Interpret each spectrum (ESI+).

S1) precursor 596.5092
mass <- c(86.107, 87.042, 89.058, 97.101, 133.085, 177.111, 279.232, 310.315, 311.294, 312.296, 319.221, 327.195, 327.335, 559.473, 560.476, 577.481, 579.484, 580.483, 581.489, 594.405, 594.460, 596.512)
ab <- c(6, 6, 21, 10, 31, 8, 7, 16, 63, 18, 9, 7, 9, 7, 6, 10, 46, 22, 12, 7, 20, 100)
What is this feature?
Mass differences fit NH3 to 579.484. Ion formula probably C32H70NO8+. tR 8.5 min.

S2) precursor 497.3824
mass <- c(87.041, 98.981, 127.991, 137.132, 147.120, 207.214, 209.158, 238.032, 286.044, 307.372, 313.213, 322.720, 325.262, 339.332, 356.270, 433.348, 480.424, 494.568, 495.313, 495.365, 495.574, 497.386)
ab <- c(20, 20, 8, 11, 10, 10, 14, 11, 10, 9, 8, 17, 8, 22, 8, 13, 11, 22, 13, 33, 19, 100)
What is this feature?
By mass alone: 137.132 C10H17+. No formula scored well. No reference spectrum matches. tR 8.5 min.

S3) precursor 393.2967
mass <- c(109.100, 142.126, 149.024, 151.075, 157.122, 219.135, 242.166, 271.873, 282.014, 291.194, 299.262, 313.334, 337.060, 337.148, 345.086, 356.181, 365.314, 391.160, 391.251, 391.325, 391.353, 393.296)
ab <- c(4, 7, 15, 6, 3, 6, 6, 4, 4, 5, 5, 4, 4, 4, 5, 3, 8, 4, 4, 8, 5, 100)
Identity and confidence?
The ion is C22H42NaO4+. A better scan would help confirm this. tR 8.4 min.

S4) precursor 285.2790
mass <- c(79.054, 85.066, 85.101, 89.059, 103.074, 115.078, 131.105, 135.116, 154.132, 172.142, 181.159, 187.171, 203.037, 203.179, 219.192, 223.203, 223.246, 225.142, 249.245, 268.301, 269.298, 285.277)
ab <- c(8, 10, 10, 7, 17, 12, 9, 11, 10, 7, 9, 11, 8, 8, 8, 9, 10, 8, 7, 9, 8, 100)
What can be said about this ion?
The ion is C18H37O2+. tR 8.2 min.

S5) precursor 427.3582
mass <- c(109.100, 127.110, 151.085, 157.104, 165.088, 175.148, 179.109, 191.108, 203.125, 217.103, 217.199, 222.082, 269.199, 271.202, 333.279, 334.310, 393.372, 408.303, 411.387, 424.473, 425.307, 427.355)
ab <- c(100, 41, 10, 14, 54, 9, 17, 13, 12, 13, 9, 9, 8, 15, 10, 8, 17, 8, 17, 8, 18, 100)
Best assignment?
The ion is C29H47O2+. A better scan would help confirm this. tR 8.4 min.

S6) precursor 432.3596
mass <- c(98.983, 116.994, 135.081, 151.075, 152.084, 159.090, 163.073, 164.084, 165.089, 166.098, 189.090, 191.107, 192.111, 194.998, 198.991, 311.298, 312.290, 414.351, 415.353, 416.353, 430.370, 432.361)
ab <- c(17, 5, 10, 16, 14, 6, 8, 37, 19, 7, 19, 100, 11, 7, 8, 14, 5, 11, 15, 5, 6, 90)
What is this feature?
By mass alone: 135.081 C9H11O+. Ranked ion formulas (unconfirmed): C26H46N3O2+, score 0.66. If right, neutral C26H45N3O2, [M+H]+. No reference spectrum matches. tR 8.5 min.

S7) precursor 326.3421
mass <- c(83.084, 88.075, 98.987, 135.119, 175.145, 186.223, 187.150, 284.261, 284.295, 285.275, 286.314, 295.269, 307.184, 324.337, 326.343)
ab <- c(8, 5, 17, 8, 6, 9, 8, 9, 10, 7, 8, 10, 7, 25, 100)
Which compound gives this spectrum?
Mass differences fit C3H6 to 284.295. Ion formula probably C21H44NO+. A better scan would help confirm this. tR 8.4 min.

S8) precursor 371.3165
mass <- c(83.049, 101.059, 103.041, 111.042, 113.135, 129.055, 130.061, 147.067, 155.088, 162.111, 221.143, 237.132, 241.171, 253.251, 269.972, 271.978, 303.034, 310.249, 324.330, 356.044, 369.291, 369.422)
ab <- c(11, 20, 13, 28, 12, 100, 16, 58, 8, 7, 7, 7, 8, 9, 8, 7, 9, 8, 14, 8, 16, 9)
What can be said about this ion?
The ion is C22H43O4+. tR 8.4 min.

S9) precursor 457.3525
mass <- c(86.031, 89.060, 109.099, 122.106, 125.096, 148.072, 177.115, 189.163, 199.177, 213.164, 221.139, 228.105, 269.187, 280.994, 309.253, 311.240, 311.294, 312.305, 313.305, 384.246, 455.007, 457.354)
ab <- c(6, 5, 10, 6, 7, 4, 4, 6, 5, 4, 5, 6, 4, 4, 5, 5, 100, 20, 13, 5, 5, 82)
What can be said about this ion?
Mass differences fit C6H10O4 to 311.294. Ion formula probably C26H49O6+. tR 8.1 min.

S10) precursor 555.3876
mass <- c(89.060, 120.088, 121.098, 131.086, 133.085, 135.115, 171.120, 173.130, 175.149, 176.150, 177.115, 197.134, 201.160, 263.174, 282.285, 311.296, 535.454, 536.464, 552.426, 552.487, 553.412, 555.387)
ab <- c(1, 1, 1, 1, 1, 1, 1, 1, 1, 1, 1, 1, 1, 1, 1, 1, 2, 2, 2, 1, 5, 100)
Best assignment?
The ion is C29H56NaO8+. This ion alone may not settle the call. tR 8.5 min.

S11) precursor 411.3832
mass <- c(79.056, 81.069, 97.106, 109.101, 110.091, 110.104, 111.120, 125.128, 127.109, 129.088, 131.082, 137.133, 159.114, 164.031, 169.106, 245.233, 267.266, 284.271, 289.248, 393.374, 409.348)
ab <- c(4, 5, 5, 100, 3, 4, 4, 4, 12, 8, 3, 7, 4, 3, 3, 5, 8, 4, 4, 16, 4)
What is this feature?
Mass differences fit H2O to 393.374. Ion formula probably C26H51O3+. A better scan would help confirm this. tR 8.4 min.

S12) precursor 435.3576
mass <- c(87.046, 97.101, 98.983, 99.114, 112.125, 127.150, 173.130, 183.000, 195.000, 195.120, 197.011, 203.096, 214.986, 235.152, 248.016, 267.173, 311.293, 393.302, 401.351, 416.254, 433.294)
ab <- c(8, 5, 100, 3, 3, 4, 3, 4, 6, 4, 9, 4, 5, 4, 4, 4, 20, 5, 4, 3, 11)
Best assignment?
[M+H]+ of C24H51O4P; best candidate, uncertain: Tris(2-ethylhexyl)phosphate, CCCCC(CC)COP(=O)(OCC(CC)CCCC)OCC(CC)CCCC. A better scan would help confirm this. tR 8.4 min.
Chance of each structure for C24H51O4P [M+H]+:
  Tris(2-ethylhexyl)phosphate, CCCCC(CC)COP(=O)(OCC(CC)CCCC)OCC(CC)CCCC 0.53
  didodecyl hydrogen phosphate, CCCCCCCCCCCCOP(=O)(O)OCCCCCCCCCCCC 0.06
  trioctyl phosphate, CCCCCCCCOP(=O)(OCCCCCCCC)OCCCCCCCC 0.04
  other 0.37

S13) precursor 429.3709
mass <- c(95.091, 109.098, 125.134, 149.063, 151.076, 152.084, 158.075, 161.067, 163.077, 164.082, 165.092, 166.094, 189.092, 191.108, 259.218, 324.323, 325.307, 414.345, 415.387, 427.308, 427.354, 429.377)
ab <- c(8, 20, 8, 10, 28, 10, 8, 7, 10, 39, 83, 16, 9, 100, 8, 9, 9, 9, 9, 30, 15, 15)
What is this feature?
Ion formula probably C29H49O2+. tR 8.5 min.

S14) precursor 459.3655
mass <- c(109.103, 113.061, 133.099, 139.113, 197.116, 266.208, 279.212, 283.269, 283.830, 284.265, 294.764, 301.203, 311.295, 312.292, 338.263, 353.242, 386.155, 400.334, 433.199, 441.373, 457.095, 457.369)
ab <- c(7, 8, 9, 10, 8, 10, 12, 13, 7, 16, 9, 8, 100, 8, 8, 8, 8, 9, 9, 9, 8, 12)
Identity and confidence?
Ion formula probably C26H51O6+. A better scan would help confirm this. tR 8.3 min.
Chance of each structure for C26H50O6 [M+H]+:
  2-[2-[2-(2-ethylhexanoyloxy)ethoxy]ethoxy]ethyl dodecanoate, CCCCCCCCCCCC(=O)OCCOCCOCCOC(=O)C(CC)CCCC 0.09
  2-[2-(2-octanoyloxyethoxy)ethoxy]ethyl dodecanoate, CCCCCCCCCCCC(=O)OCCOCCOCCOC(=O)CCCCCCC 0.06
  other 0.85

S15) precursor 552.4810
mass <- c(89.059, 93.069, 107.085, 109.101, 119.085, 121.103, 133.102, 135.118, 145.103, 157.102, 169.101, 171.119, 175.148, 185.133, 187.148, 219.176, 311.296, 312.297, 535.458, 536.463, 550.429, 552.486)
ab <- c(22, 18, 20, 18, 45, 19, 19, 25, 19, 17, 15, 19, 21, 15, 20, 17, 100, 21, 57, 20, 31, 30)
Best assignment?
Ion formula probably C30H66NO7+. A better scan would help confirm this. tR 8.5 min.

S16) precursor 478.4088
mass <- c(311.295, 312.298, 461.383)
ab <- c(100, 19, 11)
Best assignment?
Mass differences fit NH3 to 461.383. The ion is C26H56NO6+. Some main peaks are unassigned, so the spectrum may be mixed. tR 8.2 min.

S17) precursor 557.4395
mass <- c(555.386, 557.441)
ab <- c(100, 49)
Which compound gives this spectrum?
Ion formula probably C30H62NaO7+. This ion alone may not settle the call. Some main peaks are unassigned, so the spectrum may be mixed. tR 8.5 min.

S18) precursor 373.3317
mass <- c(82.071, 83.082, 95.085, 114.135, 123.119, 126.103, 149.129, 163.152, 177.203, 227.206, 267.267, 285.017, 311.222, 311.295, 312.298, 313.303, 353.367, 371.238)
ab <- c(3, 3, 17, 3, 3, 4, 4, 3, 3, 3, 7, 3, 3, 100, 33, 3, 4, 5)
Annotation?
Likely formula C22H44O4 ([M+H]+, ion C22H45O4+). A better scan would help confirm this. tR 8.3 min.
Chance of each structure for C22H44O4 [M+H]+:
  2-(2-hydroxyethoxy)ethyl octadecanoate, CCCCCCCCCCCCCCCCCC(=O)OCCOCCO 0.29
  2-(2-hydroxyethoxy)ethyl 16-methylheptadecanoate, CC(C)CCCCCCCCCCCCCCC(=O)OCCOCCO 0.08
  2-(2-hydroxyethoxy)ethyl 2-octyldecanoate, CCCCCCCCC(CCCCCCCC)C(=O)OCCOCCO 0.05
  other 0.58

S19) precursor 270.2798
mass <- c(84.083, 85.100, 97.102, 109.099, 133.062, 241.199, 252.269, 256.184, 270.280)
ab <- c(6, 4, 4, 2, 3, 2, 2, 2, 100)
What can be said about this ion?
Mass differences fit H2O to 252.269. The ion is C17H36NO+. A better scan would help confirm this. tR 8.2 min.

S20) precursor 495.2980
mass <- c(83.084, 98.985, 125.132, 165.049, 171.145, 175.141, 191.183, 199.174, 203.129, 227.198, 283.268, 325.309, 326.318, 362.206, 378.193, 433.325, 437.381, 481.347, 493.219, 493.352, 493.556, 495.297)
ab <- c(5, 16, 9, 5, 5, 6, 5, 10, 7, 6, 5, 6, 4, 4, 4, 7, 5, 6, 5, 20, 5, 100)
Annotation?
Ion formula probably C29H45NaO3P+. This ion alone may not settle the call. tR 8.4 min.

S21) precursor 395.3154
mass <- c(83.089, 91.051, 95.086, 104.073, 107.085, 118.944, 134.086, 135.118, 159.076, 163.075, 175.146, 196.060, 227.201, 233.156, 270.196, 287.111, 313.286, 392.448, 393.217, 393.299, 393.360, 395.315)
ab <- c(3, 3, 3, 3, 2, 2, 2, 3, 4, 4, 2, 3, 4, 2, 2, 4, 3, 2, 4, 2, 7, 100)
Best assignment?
Ion formula probably C24H43O4+. A better scan would help confirm this. tR 8.3 min.

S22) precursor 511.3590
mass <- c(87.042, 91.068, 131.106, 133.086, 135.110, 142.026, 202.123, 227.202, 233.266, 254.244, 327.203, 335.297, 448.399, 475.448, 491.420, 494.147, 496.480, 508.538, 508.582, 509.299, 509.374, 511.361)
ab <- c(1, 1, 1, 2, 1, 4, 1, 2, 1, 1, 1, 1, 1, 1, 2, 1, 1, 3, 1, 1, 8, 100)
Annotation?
Ion formula probably C27H52NaO7+. This ion alone may not settle the call. tR 8.5 min.

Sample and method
Species: Homo sapiens
Mass spectrometer: maXis
Study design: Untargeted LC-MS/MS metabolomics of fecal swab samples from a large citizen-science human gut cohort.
Material: feces
Extract: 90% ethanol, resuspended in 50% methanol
Title: AmericanGut3K dataset
Repository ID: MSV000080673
